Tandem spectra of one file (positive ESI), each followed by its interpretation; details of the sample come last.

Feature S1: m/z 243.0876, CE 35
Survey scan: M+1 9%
strong (>30%): 183.0667 [C10H7N4+ (C2H4O2 lost)] 225.0773 [C12H9N4O+ (H2O lost)]
medium (5-30%): 168.0575 169.0609 197.0822 [C11H9N4+ (CH2O2 lost)] 243.0878 [C12H11N4O2+ (precursor)]
weak (<5%): 69.0450 144.0555 145.0649 221.9999
ID: [M+H]+ of C12H10N4O2; best candidate, uncertain: 3-([1,2,4]triazolo[3,4-a]phthalazin-3-yl)propanoic acid, O=C(O)CCc1nnc2c3ccccc3cnn12. Likely class: Diazanaphthalenes. Eluted at 7.8 min.
Possible structures for C12H10N4O2 [M+H]+ (probability): 0.55 3-([1,2,4]triazolo[3,4-a]phthalazin-3-yl)propanoic acid, O=C(O)CCc1nnc2c3ccccc3cnn12 | 0.11 O=C(O)CCN1N=Cc2cccc3cnnc1c23 | 0.06 3-([1,2,4]triazolo[1,5-c]quinazolin-2-yl)propanoic acid, O=C(O)CCc1nc2c3ccccc3ncn2n1 | 0.28 not listed

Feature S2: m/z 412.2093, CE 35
strong (>30%): 104.1070 [C5H14NO+] 184.0732 [C5H15NO4P+] 226.0387 [C10H11O4P+•] 274.0060 352.0276 412.2101 [C17H35NO8P+ (precursor)]
medium (5-30%): 86.0965 [C5H12N+] 208.0282 [C10H9O3P+•] 255.9952 370.0382
ID: Likely formula C17H34NO8P ([M+H]+, ion C17H35NO8P+). Eluted at 7.8 min.

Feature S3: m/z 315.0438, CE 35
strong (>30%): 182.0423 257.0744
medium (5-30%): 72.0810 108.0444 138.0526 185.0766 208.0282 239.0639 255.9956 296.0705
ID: Fragments with one fitting formula: 108.0444 C6H6NO+, 72.0810 C4H10N+. No formula scored well. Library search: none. The spectrum may be mixed. Eluted at 7.8 min.

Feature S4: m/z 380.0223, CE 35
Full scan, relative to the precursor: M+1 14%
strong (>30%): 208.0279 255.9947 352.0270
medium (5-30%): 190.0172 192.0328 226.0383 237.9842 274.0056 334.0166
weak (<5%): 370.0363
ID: Losses from the precursor: CO to 352.0270, CH2O2 to 334.0166. Formula candidates: C11H14N3O8S2+, score 0.08. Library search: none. Eluted at 7.8 min.

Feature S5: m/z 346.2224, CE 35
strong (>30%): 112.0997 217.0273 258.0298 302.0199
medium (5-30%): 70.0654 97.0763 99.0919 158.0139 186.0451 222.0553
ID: Ion formula probably C17H32NO6+. The call may need more than this one scan. Much of the strong signal is not assigned to this ion. The spectrum may be mixed. Eluted at 7.9 min.

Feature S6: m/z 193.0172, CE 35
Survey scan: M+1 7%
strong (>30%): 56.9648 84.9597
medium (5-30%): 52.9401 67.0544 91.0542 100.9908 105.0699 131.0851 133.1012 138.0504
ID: Fragments with one fitting formula: 67.0544 C5H7+. No formula scored well. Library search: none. Eluted at 7.9 min.

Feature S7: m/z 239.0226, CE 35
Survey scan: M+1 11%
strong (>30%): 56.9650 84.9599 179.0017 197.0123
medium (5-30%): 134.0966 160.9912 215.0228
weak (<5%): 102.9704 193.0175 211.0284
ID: Likely calcium adduct ion: CaC9H11O5+. Eluted at 7.9 min.

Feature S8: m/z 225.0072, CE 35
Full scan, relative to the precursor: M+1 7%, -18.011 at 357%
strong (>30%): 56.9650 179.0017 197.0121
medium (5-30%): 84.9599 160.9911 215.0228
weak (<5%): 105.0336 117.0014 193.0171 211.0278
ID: Likely calcium adduct ion: CaC8H9O5+. Eluted at 7.9 min.

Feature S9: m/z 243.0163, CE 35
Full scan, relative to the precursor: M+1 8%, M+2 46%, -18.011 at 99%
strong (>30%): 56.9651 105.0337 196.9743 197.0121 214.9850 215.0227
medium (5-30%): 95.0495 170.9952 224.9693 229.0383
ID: Losses from the precursor: C2H4 to 214.9850, C2H6O to 196.9743. Fragments with one fitting formula: 95.0495 C6H7O+. No formula scored well. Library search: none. Eluted at 8.0 min.

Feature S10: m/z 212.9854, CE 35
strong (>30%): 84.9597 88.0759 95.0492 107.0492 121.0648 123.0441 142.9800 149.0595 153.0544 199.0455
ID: No formula scored well. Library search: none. Eluted at 8.0 min.

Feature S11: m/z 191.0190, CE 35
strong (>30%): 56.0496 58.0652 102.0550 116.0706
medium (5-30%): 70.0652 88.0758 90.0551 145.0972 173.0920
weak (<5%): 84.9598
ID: No formula scored well. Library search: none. The spectrum may be mixed. Eluted at 8.0 min.

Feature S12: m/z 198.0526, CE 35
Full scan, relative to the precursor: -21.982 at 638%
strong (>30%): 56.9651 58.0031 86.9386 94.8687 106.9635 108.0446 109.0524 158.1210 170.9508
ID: Ion formula C10H9NNaO2+; adduct and structure open. Another ion of the same compound would help confirm this. Much of the strong signal is not assigned to this ion. Eluted at 8.0 min.

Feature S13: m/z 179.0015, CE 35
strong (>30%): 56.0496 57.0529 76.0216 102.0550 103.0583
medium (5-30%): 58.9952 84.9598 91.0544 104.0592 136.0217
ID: No formula scored well. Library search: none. The spectrum may be mixed. Eluted at 8.0 min.

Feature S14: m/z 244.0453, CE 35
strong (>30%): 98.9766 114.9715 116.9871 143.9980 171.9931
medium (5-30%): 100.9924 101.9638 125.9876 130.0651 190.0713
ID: No formula scored well. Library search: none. The spectrum may be mixed. Eluted at 8.1 min.

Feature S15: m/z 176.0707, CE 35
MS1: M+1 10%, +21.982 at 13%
strong (>30%): 130.0651 [C9H8N+ (CH2O2 lost)]
medium (5-30%): 102.0550 103.0542 [C8H7+ (C2H3NO2 lost)]
weak (<5%): 74.0601 176.0704 [C10H10NO2+ (precursor)]
ID: [M+H]+ of C10H9NO2; best candidate, uncertain: Indole-3-acetic acid, O=C(O)Cc1c[nH]c2ccccc12. Eluted at 8.1 min.
Possible structures for C10H9NO2 [M+H]+ (probability): 0.58 Indole-3-acetic acid, O=C(O)Cc1c[nH]c2ccccc12 | 0.42 not listed

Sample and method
Mass spectrometer: Thermo Orbitrap ID-X tribrid
Run type: pooled QC
This injection: material: Blood (plasma); chromatography: Reversed phase; Thermo Accucore C18 (100 2.1mm, 2.6um)
Data set: Metabolomics of COVID patients
